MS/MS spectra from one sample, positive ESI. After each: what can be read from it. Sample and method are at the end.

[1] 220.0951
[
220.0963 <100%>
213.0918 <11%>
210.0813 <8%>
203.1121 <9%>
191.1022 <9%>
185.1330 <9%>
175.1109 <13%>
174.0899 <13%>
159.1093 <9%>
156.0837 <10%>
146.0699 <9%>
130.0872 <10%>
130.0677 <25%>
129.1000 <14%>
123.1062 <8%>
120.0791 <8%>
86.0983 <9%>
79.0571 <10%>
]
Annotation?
Ion formula probably C12H14NO3+. A better scan would help confirm this. Observed at 162 s.

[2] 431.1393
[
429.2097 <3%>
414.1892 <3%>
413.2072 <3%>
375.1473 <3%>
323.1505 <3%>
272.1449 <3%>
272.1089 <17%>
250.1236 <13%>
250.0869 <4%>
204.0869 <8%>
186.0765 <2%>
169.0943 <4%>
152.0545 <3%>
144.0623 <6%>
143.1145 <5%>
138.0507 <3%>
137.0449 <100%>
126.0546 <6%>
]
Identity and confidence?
C16H23N4O10+; most likely C16H22N4O10 as [M+H]+. No structure assigned. A better scan would help confirm this. Observed at 89 s.
Peaks: 126.0546 = C6H8NO2+; 204.0869 = C8H14NO5+; 272.1089 = C7H18N3O8+

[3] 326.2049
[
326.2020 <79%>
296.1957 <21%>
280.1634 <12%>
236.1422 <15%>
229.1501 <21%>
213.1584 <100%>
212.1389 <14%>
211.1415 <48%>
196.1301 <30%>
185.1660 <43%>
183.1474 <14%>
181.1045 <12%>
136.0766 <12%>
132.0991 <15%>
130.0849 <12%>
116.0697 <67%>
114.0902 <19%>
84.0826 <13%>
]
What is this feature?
Neutral losses: CH2O to 296.1957, C2H6O to 280.1634. Fragments with one fitting formula: 116.0697 C5H10NO2+. Tentative formulas, best first: C16H28N3O4+, score 0.17. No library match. Observed at 121 s.

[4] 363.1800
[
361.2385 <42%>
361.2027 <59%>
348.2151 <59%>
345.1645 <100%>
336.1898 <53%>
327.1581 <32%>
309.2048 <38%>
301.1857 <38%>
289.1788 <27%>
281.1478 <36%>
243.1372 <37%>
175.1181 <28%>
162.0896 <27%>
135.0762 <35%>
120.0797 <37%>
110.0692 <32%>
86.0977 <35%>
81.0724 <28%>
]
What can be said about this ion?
Neutral losses: 2 H2O to 327.1581, C2H2O3 to 289.1788. Fragments with one fitting formula: 86.0977 C5H12N+. Possible markers: 86.0977 (leucine or isoleucine immonium). No confident formula. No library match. Observed at 212 s.

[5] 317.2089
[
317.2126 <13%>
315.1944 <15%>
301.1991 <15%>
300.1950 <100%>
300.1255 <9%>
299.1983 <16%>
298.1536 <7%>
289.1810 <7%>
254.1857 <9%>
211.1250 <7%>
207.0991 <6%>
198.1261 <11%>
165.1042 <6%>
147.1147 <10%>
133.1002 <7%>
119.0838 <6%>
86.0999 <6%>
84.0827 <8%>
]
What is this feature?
The ion is C20H29O3+. A better scan would help confirm this. Much of the strong signal is not assigned to this ion. Observed at 193 s.

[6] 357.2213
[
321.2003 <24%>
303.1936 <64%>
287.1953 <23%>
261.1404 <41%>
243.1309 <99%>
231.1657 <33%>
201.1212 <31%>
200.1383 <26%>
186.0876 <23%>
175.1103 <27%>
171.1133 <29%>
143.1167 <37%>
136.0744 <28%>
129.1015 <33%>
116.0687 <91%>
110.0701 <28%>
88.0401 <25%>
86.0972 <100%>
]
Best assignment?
Neutral losses: 2 H2O to 321.2003. Fragments with one fitting formula: 116.0687 C5H10NO2+, 88.0401 C3H6NO2+, 86.0972 C5H12N+. Possible markers: 86.0972 (leucine or isoleucine immonium). No confident formula. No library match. Observed at 132 s.

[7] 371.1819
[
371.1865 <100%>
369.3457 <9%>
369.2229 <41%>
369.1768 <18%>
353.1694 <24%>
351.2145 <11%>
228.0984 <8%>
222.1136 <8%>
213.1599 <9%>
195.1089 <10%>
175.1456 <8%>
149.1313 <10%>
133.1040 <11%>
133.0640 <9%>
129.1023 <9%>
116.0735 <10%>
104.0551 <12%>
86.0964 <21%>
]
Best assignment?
Neutral losses: H2O to 353.1694. Fragments with one fitting formula: 86.0964 C5H12N+. Possible markers: 86.0964 (leucine or isoleucine immonium). No confident formula. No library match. Observed at 206 s.

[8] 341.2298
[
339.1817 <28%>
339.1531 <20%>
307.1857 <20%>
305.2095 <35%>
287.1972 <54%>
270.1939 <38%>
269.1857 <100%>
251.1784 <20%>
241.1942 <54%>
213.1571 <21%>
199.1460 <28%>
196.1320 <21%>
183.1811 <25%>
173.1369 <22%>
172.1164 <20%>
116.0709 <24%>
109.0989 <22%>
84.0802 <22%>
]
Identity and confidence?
Neutral losses: 2 H2O to 305.2095, 3 H2O to 287.1972. Fragments with one fitting formula: 116.0709 C5H10NO2+, 84.0802 C5H10N+. Possible markers: 84.0802 (lysine or pipecolate immonium). No confident formula. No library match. Observed at 172 s.

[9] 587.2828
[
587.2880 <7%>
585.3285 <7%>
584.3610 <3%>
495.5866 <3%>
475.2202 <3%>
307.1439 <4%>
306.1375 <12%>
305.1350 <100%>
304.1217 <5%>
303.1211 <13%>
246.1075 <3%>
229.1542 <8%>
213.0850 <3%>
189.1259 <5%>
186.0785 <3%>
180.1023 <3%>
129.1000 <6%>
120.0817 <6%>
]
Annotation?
Ion formula probably C30H44NaO10+. This ion alone may not settle the call. Observed at 190 s.
Peaks: 229.1542 = C14H22NaO+

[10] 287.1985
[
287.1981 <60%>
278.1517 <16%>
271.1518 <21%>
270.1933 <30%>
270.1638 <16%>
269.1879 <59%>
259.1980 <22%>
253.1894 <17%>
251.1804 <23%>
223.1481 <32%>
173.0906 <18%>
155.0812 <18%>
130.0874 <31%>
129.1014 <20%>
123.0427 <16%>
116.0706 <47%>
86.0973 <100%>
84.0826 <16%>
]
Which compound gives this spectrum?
Neutral losses: H2O to 269.1879. Fragments with one fitting formula: 130.0874 C6H12NO2+, 116.0706 C5H10NO2+, 86.0973 C5H12N+. Possible markers: 86.0973 (leucine or isoleucine immonium). No confident formula. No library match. Observed at 147 s.

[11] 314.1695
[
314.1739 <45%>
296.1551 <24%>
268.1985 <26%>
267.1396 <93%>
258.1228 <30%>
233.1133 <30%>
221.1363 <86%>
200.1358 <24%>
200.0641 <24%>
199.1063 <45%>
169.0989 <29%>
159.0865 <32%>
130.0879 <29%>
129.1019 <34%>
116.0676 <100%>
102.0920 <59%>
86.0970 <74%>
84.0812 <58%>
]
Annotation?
Fragments with one fitting formula: 86.0970 C5H12N+, 84.0812 C5H10N+. Possible markers: 86.0970 (leucine or isoleucine immonium), 84.0812 (lysine or pipecolate immonium). No confident formula. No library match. Observed at 126 s.

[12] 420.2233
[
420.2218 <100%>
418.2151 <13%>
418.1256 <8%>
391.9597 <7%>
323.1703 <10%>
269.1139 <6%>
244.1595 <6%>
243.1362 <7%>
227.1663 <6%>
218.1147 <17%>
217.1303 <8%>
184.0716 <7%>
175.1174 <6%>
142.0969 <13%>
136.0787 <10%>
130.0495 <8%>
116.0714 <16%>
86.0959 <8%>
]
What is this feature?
Fragments with one fitting formula: 116.0714 C5H10NO2+, 86.0959 C5H12N+. No confident formula. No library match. Observed at 124 s.

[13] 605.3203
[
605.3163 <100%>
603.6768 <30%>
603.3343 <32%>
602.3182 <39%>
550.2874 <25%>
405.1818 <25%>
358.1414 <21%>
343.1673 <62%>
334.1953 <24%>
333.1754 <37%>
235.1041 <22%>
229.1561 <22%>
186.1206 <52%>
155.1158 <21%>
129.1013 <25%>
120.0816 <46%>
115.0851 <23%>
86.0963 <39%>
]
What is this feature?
Fragments with one fitting formula: 115.0851 C5H11N2O+, 86.0963 C5H12N+. Possible markers: 86.0963 (leucine or isoleucine immonium). No confident formula. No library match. Observed at 214 s.

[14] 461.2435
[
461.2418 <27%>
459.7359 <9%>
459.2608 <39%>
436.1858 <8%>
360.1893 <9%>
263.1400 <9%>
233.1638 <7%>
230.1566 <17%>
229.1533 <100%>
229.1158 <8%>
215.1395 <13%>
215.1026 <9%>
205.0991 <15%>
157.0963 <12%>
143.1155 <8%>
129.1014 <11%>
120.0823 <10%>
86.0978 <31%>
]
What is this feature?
C20H37N4O6S+; most likely C20H36N4O6S as [M+H]+. No structure assigned. A better scan would help confirm this. Observed at 179 s.
Structure candidates for C20H36N4O6S [M+H]+, most likely first: CCC(C)C(NC(=O)C1CCCN1C(=O)C(CCSC)NC(=O)C(N)C(C)O)C(=O)O (in silico): 11%; CSCCC(NC(=O)C(N)C(C)O)C(=O)N1CCCC1C(=O)NC(CC(C)C)C(=O)O (in silico): 5%; something else: 84%
Peaks: 86.0978 = C5H12N+; 120.0823 = C5H14NS+; 129.1014 = C6H13N2O+; 157.0963 = C7H13N2O2+; 215.1026 = C9H15N2O4+; 215.1395 = C10H19N2O3+; 229.1533 = C11H21N2O3+; 233.1638 = C14H21N2O+; 360.1893 = C19H26N3O4+; 461.2418 = precursor

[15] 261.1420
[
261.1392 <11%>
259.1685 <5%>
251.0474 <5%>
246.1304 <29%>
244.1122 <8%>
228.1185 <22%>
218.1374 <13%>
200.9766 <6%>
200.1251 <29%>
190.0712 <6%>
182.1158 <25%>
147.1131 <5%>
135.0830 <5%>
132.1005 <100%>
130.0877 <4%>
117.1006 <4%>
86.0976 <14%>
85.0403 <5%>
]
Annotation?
C11H21N2O5+; most likely C11H20N2O5 as [M+H]+. No structure assigned. A better scan would help confirm this. Observed at 28 s.
Structure candidates for C11H20N2O5 [M+H]+, most likely first: gamma-Glutamylleucine, CC(C)CC(NC(=O)CCC(N)C(=O)O)C(=O)O: 17%; gamma-Glu-Ile, CCC(C)C(NC(=O)CCC(N)C(=O)O)C(=O)O: 7%; 2-[[(4S)-4-amino-4-carboxybutanoyl]amino]hexanoic acid, CCCCC(NC(=O)CCC(N)C(=O)O)C(=O)O: 4%; Glu-Leu, CC(C)CC(NC(=O)C(N)CCC(=O)O)C(=O)O: 3%; something else: 69%
Peaks: 85.0403 = C3H5N2O+; 86.0976 = C5H12N+; 117.1006 = C5H13N2O+; 132.1005 = C6H14NO2+; 147.1131 = C6H15N2O2+; 182.1158 = C10H16NO2+; 190.0712 = C7H12NO5+; 218.1374 = C10H20NO4+

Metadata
Organism or sample type: Mus musculus
Mass spectrometer: maXis
Study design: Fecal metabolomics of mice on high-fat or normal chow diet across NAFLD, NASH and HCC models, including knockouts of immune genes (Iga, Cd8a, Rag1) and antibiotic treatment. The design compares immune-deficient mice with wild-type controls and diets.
Genotype: Iga knockout
Extract: ethanol-water (9:1)
Time: 5 months
Treatment: high-fat diet
Material: feces
Antibiotics: none
Strain: FVB
Health: FVB, NASH driven HCC, no IgA
Method: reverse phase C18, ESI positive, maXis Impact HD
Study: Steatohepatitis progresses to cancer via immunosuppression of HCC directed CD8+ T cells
